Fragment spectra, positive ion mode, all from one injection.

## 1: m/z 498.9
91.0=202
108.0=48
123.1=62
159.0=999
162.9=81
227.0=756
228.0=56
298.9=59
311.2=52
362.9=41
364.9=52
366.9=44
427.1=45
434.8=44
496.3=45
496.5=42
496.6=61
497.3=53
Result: Reads as inorganic or metal-containing ion. (p = 0.80). Retention 12.2 min.

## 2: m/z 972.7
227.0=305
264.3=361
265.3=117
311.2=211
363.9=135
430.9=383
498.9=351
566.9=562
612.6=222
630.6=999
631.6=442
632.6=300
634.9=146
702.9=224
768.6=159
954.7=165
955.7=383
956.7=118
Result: Tentative composition C54H102NO13+. Retention 12.5 min.

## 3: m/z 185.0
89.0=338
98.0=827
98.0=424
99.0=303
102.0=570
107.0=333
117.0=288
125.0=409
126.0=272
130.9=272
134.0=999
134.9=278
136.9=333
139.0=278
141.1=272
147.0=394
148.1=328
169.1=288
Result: Reads as inorganic or metal-containing ion. (p = 0.65). Retention 13.5 min.

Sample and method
Organism or sample type: Homo sapiens
Mass spectrometer: maXis
Material: sputum
Clinical group: cystic fibrosis
Extract: ethyl acetate then methanol
Method: maXis qTOF, positive mode
Title: 4y longitudinal
MassIVE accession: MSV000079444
